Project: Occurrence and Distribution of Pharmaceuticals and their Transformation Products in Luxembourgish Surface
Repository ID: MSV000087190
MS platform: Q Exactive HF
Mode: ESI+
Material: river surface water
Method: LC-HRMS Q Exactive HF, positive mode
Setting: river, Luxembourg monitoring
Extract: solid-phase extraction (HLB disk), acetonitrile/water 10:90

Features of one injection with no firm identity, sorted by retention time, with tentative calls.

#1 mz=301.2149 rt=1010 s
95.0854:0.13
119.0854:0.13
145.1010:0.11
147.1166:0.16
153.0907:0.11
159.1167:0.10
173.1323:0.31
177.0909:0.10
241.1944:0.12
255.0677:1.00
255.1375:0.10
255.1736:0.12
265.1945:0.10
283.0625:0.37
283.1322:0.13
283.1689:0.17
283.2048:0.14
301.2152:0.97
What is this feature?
Composition C20H29O2+; not identified further.

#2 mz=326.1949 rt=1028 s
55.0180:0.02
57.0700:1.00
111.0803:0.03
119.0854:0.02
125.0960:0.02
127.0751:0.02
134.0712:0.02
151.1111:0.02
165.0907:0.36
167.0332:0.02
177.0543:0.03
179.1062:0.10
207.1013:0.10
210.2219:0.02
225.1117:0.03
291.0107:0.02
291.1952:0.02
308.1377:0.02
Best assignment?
Likely formula C17H24O5 ([M+NH4]+, ion C17H28NO5+). (p = 0.76).
Fragment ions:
- 207.1013 C12H15O3+ (C5H13NO2 lost)
- 179.1062 C11H15O2+ (C6H13NO3 lost)
- 165.0907 C10H13O2+ (C7H15NO3 lost)
- 57.0700 C4H9+

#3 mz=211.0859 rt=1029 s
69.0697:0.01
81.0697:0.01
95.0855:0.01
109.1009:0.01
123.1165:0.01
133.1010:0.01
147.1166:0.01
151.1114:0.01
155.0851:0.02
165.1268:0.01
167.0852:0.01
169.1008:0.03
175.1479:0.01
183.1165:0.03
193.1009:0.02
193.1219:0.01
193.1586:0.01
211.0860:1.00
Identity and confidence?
Best ion formula, uncertain: C13H11N2O+. The call may need more than this one scan.

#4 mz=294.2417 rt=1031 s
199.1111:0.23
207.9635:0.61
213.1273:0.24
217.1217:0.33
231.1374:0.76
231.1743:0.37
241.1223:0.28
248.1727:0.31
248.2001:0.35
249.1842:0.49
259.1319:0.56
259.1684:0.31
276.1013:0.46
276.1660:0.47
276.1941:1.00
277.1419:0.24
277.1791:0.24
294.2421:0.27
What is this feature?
Best ion formula, uncertain: C18H32NO2+.

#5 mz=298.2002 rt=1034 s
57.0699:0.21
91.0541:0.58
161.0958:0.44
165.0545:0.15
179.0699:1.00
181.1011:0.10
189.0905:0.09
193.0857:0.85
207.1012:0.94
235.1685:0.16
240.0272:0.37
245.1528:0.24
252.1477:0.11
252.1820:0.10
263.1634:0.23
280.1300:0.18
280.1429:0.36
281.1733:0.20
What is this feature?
Likely formula C16H24O4 ([M+NH4]+, ion C16H28NO4+).

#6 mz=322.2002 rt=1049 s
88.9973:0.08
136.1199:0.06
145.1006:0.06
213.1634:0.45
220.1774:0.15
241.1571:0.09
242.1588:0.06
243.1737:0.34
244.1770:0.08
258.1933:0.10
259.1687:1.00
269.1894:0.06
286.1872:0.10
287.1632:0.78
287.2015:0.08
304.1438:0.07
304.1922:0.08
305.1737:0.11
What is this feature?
Likely formula C18H24O4 ([M+NH4]+, ion C18H28NO4+). (p = 0.84).
Fragment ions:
- 305.1737 C18H25O4+ (NH3 lost)
- 304.1922 C18H26NO3+ (H2O lost)
- 287.1632 C18H23O3+ (H2O + NH3 lost)
- 259.1687 C17H23O2+ (CH5NO2 lost)
- 243.1737 C17H23O+ (CH5NO3 lost)
- 241.1571 C17H21O+ (CH7NO3 lost)
- 213.1634 C16H21+ (C2H7NO4 lost)
- 145.1006 C11H13+ (C7H15NO4 lost)

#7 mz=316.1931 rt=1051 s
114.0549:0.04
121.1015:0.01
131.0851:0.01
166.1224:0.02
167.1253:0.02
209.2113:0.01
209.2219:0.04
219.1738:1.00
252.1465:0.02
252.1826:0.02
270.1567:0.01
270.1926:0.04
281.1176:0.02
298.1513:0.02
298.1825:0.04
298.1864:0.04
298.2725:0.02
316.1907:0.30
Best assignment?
Best ion formula, uncertain: C16H30NO3S+. (p = 0.59).
Fragment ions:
- 316.1907 C16H30NO3S+ precursor
- 219.1738 C15H23O+ (CH7NO2S lost)

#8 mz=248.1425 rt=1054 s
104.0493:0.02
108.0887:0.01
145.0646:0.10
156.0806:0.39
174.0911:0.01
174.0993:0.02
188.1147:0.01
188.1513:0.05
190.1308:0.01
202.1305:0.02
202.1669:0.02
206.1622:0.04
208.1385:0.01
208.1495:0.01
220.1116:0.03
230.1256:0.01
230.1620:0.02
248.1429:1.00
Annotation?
Fragments with one fitting formula: 156.0806 C11H10N+, 104.0493 C7H6N+. Tentative formulas, best first: C18H18N+ 0.18.

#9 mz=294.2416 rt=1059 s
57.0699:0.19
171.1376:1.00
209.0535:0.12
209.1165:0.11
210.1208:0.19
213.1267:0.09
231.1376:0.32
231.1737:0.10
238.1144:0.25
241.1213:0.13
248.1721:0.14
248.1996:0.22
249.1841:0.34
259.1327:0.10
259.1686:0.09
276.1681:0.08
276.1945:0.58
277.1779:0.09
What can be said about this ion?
Best ion formula, uncertain: C18H32NO2+. This scan alone may not settle the call.

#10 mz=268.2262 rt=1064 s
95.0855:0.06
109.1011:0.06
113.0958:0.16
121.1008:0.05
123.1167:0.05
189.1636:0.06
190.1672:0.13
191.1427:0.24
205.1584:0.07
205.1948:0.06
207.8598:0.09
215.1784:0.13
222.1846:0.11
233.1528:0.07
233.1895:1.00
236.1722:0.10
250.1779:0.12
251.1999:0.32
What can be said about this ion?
Likely formula C16H26O2 ([M+NH4]+, ion C16H30NO2+). (p = 0.89).
Fragment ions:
- 251.1999 C16H27O2+ (NH3 lost)
- 233.1895 C16H25O+ (H2O + NH3 lost)
- 222.1846 C14H24NO+ (C2H6O lost)
- 215.1784 C16H23+ (2 H2O + NH3 lost)
- 205.1948 C15H25+ (CH5NO2 lost)
- 205.1584 C14H21O+ (C2H9NO lost)
- 191.1427 C13H19O+ (C3H11NO lost)
- 189.1636 C14H21+ (C2H9NO2 lost)
- 123.1167 C9H15+ (C7H15NO2 lost)
- 121.1008 C9H13+ (C7H17NO2 lost)
- 113.0958 C7H13O+ (C9H17NO lost)
- 109.1011 C8H13+ (C8H17NO2 lost)
- 95.0855 C7H11+ (C9H19NO2 lost)

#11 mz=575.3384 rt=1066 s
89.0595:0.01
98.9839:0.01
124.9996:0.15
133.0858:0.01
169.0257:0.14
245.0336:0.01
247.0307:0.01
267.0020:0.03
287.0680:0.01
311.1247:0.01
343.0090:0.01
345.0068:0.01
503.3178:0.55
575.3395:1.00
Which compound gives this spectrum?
Best ion formula, uncertain: C27H52NaO11+. Another ion of the same compound would help confirm this. (p = 0.73)

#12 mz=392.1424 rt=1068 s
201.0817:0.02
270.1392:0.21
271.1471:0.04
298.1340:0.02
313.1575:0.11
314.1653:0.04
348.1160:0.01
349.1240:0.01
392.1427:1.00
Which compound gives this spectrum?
Tentative formulas, best first: C22H22N3O2S+ 0.55. Top candidate: [M+H]+ of C22H21N3O2S. Assuming C22H22N3O2S+: fragment formulas: 314.1653 C21H20N3+, 298.1340 C20H16N3+, 271.1471 C21H19+.

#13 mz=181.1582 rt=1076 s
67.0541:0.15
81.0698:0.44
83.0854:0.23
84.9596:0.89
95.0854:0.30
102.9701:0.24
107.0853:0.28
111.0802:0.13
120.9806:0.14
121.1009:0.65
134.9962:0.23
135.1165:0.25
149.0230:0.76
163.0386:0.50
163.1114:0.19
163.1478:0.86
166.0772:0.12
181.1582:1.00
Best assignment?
Composition C12H21O+; not identified further. (p = 1.00).
Fragment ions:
- 181.1582 C12H21O+ precursor
- 163.1478 C12H19+ (H2O lost)
- 135.1165 C10H15+ (C2H6O lost)
- 121.1009 C9H13+ (C3H8O lost)
- 111.0802 C7H11O+ (C5H10 lost)
- 107.0853 C8H11+ (C4H10O lost)
- 95.0854 C7H11+ (C5H10O lost)
- 83.0854 C6H11+ (C6H10O lost)
- 81.0698 C6H9+ (C6H12O lost)
- 67.0541 C5H7+ (C7H14O lost)

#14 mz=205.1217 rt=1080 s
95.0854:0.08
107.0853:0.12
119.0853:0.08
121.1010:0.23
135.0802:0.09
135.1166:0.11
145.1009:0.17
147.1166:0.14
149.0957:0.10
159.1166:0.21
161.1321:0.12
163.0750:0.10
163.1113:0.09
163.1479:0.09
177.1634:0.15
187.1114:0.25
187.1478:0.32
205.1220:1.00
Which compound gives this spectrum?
Composition C13H17O2+; not identified further. (p = 0.99).
Fragment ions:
- 205.1220 C13H17O2+ precursor
- 187.1114 C13H15O+ (H2O lost)
- 163.1113 C11H15O+ (C2H2O lost)
- 163.0750 C10H11O2+ (C3H6 lost)
- 161.1321 C12H17+ (CO2 lost)
- 159.1166 C12H15+ (CH2O2 lost)
- 149.0957 C10H13O+ (C3H4O lost)
- 147.1166 C11H15+ (C2H2O2 lost)
- 145.1009 C11H13+ (C2H4O2 lost)
- 135.1166 C10H15+ (C3H2O2 lost)
- 135.0802 C9H11O+ (C4H6O lost)
- 121.1010 C9H13+ (C4H4O2 lost)
- 119.0853 C9H11+ (C4H6O2 lost)
- 107.0853 C8H11+ (C5H6O2 lost)
- 95.0854 C7H11+ (C6H6O2 lost)

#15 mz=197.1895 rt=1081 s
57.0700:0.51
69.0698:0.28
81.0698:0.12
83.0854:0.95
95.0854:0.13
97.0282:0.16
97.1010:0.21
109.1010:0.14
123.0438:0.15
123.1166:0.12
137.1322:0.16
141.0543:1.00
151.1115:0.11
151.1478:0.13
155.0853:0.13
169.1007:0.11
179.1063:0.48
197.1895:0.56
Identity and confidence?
Composition C13H25O+; not identified further. (p = 1.00).
Fragment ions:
- 197.1895 C13H25O+ precursor
- 151.1478 C11H19+ (C2H6O lost)
- 137.1322 C10H17+ (C3H8O lost)
- 123.1166 C9H15+ (C4H10O lost)
- 109.1010 C8H13+ (C5H12O lost)
- 97.1010 C7H13+ (C6H12O lost)
- 95.0854 C7H11+ (C6H14O lost)
- 83.0854 C6H11+ (C7H14O lost)
- 81.0698 C6H9+ (C7H16O lost)
- 69.0698 C5H9+ (C8H16O lost)
- 57.0700 C4H9+ (C9H16O lost)
